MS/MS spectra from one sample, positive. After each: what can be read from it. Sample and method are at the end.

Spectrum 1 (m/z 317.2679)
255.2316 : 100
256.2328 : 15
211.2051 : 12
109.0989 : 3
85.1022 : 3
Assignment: [M+H]+ of C18H36O4; probably 2-(2-hydroxyethoxy)ethyl tetradecanoate, CCCCCCCCCCCCCC(=O)OCCOCCO or a near isomer. Likely class: Fatty Acyls. This scan alone may not settle the call. tR 7.0 min.
Annotated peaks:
- 255.2316: C16H31O2+ (loss of C2H6O2)
- 211.2051: C14H27O+
Structure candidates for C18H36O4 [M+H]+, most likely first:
- 2-(2-hydroxyethoxy)ethyl tetradecanoate, CCCCCCCCCCCCCC(=O)OCCOCCO: 70%
- other: 30%

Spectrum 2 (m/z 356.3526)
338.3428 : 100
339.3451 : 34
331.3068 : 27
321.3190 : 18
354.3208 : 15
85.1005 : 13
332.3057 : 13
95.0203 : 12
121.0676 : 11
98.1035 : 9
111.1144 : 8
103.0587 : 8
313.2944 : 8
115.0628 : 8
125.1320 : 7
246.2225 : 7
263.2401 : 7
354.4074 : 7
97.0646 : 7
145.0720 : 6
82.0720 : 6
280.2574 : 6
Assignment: The ion is C22H46NO2+. tR 7.2 min.

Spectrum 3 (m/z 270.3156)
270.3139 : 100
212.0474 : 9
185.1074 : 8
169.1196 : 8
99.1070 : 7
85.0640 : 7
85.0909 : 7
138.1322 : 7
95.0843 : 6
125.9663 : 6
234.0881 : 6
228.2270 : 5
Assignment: Tentative composition C18H40N+. tR 7.2 min.

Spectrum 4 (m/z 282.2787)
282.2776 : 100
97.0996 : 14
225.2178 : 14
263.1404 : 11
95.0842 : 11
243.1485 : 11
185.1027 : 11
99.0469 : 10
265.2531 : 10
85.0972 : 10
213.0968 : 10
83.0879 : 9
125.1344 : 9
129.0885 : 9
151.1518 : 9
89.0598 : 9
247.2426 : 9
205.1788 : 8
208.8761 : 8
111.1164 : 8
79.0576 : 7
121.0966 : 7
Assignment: The ion is C18H36NO+. tR 7.3 min.

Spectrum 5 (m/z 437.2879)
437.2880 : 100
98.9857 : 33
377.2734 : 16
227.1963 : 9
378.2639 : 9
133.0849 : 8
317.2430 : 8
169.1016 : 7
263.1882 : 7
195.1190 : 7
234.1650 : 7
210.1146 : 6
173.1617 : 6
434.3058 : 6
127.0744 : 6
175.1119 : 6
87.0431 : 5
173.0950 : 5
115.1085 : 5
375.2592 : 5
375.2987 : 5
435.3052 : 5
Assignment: Tentative composition C23H42NaO6+. This scan alone may not settle the call. tR 7.3 min.

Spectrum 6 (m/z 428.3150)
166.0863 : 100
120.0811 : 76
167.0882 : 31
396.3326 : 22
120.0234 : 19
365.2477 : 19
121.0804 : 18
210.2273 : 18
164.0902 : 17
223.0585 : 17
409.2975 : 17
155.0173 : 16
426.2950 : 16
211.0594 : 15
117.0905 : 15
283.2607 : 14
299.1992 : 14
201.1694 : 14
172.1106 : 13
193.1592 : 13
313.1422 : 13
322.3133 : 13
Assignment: Likely the lipid FA 18:2 amide of phenylalanine (C27H41NO3, [M+H]+). tR 7.3 min.

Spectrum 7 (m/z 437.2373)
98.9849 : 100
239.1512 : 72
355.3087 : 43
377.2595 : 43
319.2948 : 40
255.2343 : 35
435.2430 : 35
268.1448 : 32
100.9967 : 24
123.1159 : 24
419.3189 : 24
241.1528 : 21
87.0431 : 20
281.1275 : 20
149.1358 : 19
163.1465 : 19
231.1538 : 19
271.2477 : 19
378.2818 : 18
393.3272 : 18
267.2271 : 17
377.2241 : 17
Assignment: Small ions: 123.1159 C9H15+, 87.0431 C4H7O2+. No formula scored well. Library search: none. tR 7.3 min.

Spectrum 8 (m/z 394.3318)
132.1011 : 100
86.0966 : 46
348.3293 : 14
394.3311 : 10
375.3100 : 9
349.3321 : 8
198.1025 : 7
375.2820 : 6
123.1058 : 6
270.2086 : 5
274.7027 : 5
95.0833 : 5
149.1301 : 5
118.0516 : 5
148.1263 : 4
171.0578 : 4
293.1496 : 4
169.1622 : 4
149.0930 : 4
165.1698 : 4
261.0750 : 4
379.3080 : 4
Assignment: Ion C24H44NO3+, likely [M+H]+ of C24H43NO3; structure open. Likely class: Carboxylic acids and derivatives. tR 7.3 min.
Annotated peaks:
- 394.3311: precursor
- 132.1011: C6H14NO2+
- 86.0966: C5H12N+

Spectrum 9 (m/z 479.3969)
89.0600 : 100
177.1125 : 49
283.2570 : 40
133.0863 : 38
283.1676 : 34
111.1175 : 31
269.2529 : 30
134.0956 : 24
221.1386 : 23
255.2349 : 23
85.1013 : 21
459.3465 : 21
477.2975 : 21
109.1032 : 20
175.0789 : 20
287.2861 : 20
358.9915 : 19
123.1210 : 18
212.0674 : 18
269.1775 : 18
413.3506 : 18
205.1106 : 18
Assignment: Tentative composition C26H55O7+. This scan alone may not settle the call. tR 7.3 min.

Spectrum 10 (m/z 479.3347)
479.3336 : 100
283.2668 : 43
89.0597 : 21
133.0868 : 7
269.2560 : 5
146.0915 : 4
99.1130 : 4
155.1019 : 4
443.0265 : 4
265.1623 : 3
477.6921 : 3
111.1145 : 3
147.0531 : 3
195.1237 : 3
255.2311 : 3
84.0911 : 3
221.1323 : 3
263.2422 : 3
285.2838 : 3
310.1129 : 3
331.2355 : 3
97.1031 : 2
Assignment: Tentative composition C28H47O6+. This scan alone may not settle the call. tR 7.3 min.

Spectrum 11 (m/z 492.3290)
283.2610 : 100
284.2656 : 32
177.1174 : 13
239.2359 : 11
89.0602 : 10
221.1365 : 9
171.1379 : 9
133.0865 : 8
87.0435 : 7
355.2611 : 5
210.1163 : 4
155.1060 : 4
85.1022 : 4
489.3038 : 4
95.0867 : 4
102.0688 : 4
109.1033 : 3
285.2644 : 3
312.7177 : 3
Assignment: Tentative composition C28H46NO6+. This scan alone may not settle the call. tR 7.3 min.
Annotated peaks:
- 355.2611: C24H35O2+
- 283.2610: C18H35O2+
- 239.2359: C16H31O+
- 171.1379: C10H19O2+
- 87.0435: C4H7O2+

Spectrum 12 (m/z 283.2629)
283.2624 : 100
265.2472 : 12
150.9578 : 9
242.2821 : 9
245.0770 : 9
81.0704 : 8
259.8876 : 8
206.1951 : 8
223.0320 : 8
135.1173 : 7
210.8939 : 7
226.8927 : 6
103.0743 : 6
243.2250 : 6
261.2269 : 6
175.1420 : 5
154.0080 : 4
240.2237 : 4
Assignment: Tentative composition C18H35O2+. tR 7.4 min.

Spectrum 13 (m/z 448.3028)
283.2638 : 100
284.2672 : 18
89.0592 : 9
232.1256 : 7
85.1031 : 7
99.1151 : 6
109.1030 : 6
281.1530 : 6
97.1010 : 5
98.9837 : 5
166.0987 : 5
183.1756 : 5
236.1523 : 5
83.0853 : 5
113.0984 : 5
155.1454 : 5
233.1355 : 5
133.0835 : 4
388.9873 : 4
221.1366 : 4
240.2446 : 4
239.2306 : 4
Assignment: The ion is C26H42NO5+. This scan alone may not settle the call. tR 7.4 min.
Annotated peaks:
- 283.2638: C18H35O2+
- 97.1010: C7H13+
- 83.0853: C6H11+

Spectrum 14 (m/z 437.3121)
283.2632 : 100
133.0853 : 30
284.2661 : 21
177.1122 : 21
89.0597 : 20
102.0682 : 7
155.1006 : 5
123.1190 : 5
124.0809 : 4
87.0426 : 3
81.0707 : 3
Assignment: Tentative composition C22H45O8+. This scan alone may not settle the call. tR 7.4 min.
Annotated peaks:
- 283.2632: C18H35O2+
- 89.0597: C4H9O2+

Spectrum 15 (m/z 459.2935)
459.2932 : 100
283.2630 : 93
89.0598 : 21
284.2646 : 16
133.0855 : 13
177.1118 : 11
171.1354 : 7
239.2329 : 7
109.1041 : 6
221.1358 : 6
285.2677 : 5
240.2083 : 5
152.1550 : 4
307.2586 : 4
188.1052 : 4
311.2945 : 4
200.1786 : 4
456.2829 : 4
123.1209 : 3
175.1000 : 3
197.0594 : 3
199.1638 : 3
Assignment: Tentative composition C24H43O8+. This scan alone may not settle the call. tR 7.4 min.
Annotated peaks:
- 459.2932: precursor
- 311.2945: C20H39O2+
- 283.2630: C18H35O2+
- 89.0598: C4H9O2+

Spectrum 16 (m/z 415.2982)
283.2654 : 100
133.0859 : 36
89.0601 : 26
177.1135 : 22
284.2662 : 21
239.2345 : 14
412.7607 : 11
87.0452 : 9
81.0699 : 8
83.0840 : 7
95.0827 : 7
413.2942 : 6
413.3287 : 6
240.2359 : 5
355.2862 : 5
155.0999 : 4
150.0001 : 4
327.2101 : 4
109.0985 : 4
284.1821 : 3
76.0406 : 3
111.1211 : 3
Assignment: Small ions: 89.0601 C4H9O2+, 81.0699 C6H9+. No formula scored well. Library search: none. tR 7.4 min.

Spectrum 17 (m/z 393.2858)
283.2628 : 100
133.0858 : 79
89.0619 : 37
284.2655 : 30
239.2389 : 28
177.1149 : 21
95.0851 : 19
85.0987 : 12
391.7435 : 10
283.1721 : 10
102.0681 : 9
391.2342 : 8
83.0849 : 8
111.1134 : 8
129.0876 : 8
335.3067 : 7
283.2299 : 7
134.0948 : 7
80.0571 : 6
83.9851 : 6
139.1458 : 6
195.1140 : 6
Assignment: Tentative composition C20H41O7+. This scan alone may not settle the call. tR 7.4 min.
Annotated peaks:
- 283.2628: C18H35O2+
- 95.0851: C7H11+
- 83.0849: C6H11+

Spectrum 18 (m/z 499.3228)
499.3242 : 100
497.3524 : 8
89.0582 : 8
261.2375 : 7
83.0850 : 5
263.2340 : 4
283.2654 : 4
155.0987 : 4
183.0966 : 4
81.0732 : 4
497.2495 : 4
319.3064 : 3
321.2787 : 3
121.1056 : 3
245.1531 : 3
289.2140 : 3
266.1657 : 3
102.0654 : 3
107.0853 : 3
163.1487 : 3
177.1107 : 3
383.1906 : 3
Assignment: Small ions: 163.1487 C12H19+, 107.0853 C8H11+, 102.0654 C3H8N3O+, 83.0850 C6H11+. No formula scored well. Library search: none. tR 7.4 min.

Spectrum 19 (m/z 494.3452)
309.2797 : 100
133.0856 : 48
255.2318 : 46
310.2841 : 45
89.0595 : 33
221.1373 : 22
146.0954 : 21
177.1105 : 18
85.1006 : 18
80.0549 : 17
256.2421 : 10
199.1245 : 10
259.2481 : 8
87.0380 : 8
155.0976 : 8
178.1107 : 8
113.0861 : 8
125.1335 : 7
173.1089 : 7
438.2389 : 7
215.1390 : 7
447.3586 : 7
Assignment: Tentative composition C26H49NNaO6+. This scan alone may not settle the call. tR 7.5 min.
Annotated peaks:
- 309.2797: C20H37O2+
- 255.2318: C16H31O2+
- 215.1390: C13H20NaO+
- 146.0954: C10H12N+
- 85.1006: C6H13+

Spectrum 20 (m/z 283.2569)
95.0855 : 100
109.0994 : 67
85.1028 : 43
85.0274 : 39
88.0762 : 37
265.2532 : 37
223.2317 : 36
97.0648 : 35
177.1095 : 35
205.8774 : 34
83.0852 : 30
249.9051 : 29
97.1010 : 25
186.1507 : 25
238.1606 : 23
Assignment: Small ions: 83.0852 C6H11+. No formula scored well. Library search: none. tR 7.5 min.

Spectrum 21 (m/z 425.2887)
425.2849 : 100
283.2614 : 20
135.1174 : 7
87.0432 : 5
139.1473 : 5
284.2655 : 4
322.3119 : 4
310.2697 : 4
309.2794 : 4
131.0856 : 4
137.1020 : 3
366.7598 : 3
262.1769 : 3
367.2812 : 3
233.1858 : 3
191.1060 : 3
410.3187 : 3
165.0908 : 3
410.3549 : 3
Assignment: [M+Na]+ of C22H42O6; a weak lead is Span 40, CCCCCCCCCCCCCCCC(=O)OCC(O)C1OCC(O)C1O or something close to it. This scan alone may not settle the call. tR 7.6 min.
Annotated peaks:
- 425.2849: precursor
- 367.2812: C20H40NaO4+ (loss of C2H2O2)
- 309.2794: C20H37O2+
- 283.2614: C18H35O2+
- 233.1858: C14H26NaO+
- 191.1060: C12H15O2+
- 165.0908: C10H13O2+
- 139.1473: C10H19+
- 135.1174: C10H15+
- 131.0856: C10H11+
- 87.0432: C4H7O2+
Structure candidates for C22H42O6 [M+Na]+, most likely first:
- Span 40, CCCCCCCCCCCCCCCC(=O)OCC(O)C1OCC(O)C1O: 59%
- other: 41%

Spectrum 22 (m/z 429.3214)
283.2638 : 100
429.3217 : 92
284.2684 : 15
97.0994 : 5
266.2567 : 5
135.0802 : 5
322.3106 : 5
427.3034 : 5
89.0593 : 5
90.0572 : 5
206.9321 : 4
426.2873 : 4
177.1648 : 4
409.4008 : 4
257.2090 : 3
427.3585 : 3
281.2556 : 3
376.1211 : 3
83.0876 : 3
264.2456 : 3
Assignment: Tentative composition C24H45O6+. tR 7.6 min.
Annotated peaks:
- 429.3217: precursor
- 283.2638: C18H35O2+
- 135.0802: C9H11O+

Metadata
Species: Homo sapiens
Instrument: maXis impact HD
Method: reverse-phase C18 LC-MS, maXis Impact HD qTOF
Material: stool (fecal swab)
Extract: 90% ethanol-water
Data set: American Gut Phase 1 - Metabolomics
